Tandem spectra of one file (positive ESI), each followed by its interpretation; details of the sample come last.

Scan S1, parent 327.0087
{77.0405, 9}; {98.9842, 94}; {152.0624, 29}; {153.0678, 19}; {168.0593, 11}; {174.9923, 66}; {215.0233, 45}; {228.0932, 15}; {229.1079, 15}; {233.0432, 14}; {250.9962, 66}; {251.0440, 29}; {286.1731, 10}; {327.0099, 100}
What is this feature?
Ion formula probably C9H19Cl3O4P+. This scan alone may not settle the call. Retention 0.1 min.

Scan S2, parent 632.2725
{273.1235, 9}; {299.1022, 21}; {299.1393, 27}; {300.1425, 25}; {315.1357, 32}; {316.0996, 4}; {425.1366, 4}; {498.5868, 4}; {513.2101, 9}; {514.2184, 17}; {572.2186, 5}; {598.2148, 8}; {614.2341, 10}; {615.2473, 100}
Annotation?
Ion formula probably C33H38N5O8+. This ion alone may not settle the call. Retention 0.4 min.
Peaks:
615.2473 C33H35N4O8+ (loss of NH3)
614.2341 C33H34N4O8+•
514.2184 C26H32N3O8+
315.1357 C17H19N2O4+
300.1425 C12H20N4O5+•
299.1393 C17H19N2O3+
299.1022 C16H15N2O4+
273.1235 C15H17N2O3+

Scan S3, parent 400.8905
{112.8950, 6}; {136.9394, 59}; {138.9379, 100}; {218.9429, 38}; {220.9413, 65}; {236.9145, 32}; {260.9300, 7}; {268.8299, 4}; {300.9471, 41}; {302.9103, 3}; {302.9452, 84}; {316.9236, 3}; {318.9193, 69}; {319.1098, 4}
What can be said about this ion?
Likely inorganic or metal-containing ion. Retention 0.4 min.

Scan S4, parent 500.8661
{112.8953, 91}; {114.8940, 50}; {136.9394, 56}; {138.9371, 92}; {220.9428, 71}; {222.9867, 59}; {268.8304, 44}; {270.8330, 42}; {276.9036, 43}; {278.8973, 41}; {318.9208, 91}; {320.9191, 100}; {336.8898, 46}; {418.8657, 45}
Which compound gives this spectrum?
Likely inorganic or metal-containing ion. Retention 0.4 min.

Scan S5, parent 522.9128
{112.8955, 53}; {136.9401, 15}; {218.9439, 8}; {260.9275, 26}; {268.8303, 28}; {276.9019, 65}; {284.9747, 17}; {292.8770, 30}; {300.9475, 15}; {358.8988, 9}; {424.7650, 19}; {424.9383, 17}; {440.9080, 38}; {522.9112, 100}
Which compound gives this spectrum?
Likely inorganic or metal-containing ion. Retention 0.4 min.

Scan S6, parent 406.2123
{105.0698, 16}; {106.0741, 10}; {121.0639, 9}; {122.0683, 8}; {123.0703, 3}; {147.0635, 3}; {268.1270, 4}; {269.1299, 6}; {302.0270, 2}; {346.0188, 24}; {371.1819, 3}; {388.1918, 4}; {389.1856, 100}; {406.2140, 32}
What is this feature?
Losses from the precursor: NH3 to 389.1856. Formula candidates: C24H28N3O3+ (62% of fragment height). If right, neutral C24H27N3O3, [M+H]+. Assuming C24H28N3O3+: assigned ions: 389.1856 C24H25N2O3+, 269.1299 C16H17N2O2+, 105.0698 C8H9+. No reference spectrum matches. Retention 0.5 min.

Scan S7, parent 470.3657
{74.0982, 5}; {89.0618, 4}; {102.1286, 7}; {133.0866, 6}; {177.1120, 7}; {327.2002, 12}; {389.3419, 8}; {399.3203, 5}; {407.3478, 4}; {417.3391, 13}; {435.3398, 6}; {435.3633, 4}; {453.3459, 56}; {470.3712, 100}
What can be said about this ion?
Low-mass fragments fit 133.0866 C6H13O3+, 102.1286 C6H16N+. No formula scored well. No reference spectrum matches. Retention 0.9 min.

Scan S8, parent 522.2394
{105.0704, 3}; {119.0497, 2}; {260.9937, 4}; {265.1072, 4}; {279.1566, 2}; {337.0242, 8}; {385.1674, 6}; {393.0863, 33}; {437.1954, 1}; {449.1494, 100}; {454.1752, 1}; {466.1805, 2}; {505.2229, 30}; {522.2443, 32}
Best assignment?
Formula candidates: C32H32N3O4+ (71% of fragment height). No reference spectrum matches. Retention 0.9 min.

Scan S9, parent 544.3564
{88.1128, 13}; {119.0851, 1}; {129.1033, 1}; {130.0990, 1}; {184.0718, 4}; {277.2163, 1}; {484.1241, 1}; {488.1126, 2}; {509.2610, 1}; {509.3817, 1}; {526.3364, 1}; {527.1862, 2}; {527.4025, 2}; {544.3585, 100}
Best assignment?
Low-mass fragments fit 129.1033 C6H13N2O+, 119.0851 C9H11+, 88.1128 C5H14N+. No formula scored well. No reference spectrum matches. Retention 0.9 min.

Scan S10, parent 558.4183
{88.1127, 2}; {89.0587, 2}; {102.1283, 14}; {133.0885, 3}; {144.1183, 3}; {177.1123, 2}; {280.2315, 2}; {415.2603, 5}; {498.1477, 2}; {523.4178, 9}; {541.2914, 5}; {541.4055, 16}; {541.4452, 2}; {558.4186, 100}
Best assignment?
Low-mass fragments fit 102.1283 C6H16N+, 88.1127 C5H14N+. No formula scored well. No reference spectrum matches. Retention 1.0 min.

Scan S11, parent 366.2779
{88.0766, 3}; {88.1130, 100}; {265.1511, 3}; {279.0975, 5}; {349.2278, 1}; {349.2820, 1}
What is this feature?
Low-mass fragments fit 88.1130 C5H14N+. Formula candidates: C25H36NO+ (65% of fragment height). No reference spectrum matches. Retention 1.0 min.

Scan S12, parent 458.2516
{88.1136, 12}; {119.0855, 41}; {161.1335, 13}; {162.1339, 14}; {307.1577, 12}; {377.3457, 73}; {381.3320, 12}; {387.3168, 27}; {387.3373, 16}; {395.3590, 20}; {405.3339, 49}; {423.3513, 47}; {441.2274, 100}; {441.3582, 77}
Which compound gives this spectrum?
Low-mass fragments fit 119.0855 C9H11+. No formula scored well. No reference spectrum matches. Retention 1.0 min.

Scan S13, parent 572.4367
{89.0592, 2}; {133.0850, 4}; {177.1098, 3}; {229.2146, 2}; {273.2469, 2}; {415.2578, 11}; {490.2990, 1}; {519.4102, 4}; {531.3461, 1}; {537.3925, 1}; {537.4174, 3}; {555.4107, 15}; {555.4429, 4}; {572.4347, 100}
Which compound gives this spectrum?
Ion formula probably C28H62NO10+. This scan alone may not settle the call. Retention 1.0 min.

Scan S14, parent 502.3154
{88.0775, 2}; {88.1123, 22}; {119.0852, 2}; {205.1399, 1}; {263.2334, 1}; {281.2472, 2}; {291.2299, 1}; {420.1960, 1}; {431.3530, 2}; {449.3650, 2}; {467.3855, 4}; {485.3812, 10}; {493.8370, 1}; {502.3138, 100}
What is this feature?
Low-mass fragments fit 119.0852 C9H11+, 88.1123 C5H14N+. No formula scored well. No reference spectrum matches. Retention 1.1 min.

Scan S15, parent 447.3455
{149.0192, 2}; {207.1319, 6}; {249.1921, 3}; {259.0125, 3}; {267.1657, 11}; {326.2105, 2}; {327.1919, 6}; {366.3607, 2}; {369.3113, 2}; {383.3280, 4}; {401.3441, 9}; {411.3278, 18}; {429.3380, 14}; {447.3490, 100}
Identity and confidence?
Ion formula probably C28H47O4+. This scan alone may not settle the call. Retention 1.6 min.

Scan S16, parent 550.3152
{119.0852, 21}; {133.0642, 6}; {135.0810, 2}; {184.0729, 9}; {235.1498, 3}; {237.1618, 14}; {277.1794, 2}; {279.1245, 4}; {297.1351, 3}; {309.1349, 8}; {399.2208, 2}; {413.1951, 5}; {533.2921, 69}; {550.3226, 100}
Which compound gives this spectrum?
Low-mass fragments fit 119.0852 C9H11+. No formula scored well. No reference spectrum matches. Retention 1.7 min.

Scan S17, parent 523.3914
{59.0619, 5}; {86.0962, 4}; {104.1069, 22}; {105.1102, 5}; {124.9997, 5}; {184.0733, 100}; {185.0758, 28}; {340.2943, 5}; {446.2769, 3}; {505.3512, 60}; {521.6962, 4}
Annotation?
Tentatively the lipid LPC O-18:2 (C26H52NO6P, [M+NH4]+). Retention 1.8 min.
Peaks:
184.0733 C5H15NO4P+
124.9997 C2H6O4P+
104.1069 C5H14NO+

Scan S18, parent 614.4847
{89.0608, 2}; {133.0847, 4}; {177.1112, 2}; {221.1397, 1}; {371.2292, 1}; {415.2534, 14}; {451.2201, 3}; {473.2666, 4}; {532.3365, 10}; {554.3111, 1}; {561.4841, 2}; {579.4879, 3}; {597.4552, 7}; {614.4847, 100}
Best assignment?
Likely formula C31H64O10 ([M+NH4]+, ion C31H68NO10+). Retention 2.0 min.

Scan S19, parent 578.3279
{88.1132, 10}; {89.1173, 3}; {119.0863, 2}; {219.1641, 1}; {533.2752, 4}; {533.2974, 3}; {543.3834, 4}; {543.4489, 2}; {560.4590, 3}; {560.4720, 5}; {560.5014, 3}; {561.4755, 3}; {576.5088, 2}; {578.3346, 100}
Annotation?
Low-mass fragments fit 119.0863 C9H11+. No formula scored well. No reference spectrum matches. Retention 2.1 min.

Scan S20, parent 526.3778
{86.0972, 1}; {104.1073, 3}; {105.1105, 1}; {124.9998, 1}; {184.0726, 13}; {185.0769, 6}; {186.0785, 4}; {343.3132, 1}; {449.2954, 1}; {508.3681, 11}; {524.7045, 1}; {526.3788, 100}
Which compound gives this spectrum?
Ion formula probably C26H55NO7P+. The selected precursor is its M+2 isotope peak. Retention 2.4 min.

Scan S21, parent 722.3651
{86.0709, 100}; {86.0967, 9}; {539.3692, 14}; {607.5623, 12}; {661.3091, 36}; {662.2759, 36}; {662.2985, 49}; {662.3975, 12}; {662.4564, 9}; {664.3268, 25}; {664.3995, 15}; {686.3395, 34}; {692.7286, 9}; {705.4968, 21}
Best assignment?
Low-mass fragments fit 86.0967 C5H12N+, 86.0709 C3H8N3+. No formula scored well. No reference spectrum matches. Retention 2.6 min.

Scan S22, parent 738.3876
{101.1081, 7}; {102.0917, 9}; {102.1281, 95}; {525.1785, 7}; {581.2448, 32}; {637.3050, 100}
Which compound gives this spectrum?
Low-mass fragments fit 102.1281 C6H16N+, 102.0917 C5H12NO+, 101.1081 C5H13N2+. No formula scored well. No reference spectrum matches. Retention 2.7 min.

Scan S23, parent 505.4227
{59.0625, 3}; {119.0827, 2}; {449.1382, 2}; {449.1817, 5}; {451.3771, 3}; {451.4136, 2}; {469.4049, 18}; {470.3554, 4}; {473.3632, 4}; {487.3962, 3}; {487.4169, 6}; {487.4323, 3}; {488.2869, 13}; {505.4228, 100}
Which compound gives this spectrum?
No formula scored well. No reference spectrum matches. Retention 2.9 min.

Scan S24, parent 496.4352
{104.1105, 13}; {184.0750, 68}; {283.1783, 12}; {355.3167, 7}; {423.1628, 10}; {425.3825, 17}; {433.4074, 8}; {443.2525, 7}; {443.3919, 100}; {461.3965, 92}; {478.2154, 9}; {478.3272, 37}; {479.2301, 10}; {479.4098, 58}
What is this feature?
Losses from the precursor: NH3 to 479.4098, H2O + NH3 to 461.3965. No formula scored well. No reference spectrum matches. Retention 3.0 min.

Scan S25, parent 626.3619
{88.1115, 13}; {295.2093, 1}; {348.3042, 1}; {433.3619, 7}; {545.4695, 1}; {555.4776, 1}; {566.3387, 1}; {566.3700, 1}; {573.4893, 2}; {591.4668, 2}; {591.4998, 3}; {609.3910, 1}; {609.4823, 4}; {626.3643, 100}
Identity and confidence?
Losses from the precursor: C2H4O2 to 566.3387. Low-mass fragments fit 88.1115 C5H14N+. No formula scored well. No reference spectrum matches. Retention 3.0 min.

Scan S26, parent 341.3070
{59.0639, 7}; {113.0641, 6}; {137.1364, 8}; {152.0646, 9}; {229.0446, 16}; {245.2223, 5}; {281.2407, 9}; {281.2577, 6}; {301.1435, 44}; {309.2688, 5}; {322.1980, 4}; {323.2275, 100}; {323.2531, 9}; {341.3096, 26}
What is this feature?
Ion formula probably C21H41O3+. This scan alone may not settle the call. Retention 3.1 min.

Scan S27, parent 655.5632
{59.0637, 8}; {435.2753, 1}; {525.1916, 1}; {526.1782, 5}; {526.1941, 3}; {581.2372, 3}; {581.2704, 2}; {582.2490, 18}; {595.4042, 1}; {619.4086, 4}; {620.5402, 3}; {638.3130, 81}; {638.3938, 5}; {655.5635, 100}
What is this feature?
Ion formula probably C38H75N2O6+. This ion alone may not settle the call. Retention 3.2 min.

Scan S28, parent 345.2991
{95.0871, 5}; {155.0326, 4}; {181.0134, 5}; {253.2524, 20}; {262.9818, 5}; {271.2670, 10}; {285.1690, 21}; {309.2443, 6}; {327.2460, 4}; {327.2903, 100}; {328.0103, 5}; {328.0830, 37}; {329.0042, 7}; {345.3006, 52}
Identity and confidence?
Tentatively the lipid MG 17:0 (C20H40O4, [M+H]+). Retention 3.3 min.
Peaks:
345.3006 C20H41O4+ (precursor)
327.2903 C20H39O3+ (loss of H2O)
253.2524 C17H33O+ (loss of C3H8O3)

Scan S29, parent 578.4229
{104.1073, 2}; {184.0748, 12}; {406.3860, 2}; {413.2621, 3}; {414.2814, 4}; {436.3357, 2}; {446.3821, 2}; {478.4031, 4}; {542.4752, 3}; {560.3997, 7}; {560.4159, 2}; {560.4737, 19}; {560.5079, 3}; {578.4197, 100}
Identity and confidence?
Ion formula probably C30H61NO7P+. This scan alone may not settle the call. Retention 3.5 min.

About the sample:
Sample origin: Homo sapiens
Study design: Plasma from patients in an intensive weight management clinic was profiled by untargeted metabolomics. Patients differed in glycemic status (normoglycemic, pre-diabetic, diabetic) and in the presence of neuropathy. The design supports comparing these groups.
Neuropathy: no neuropathy
Material: plasma
Method: reversed-phase LC-MS QTOF positive mode
Clinical group: Pre-diabetic
Project: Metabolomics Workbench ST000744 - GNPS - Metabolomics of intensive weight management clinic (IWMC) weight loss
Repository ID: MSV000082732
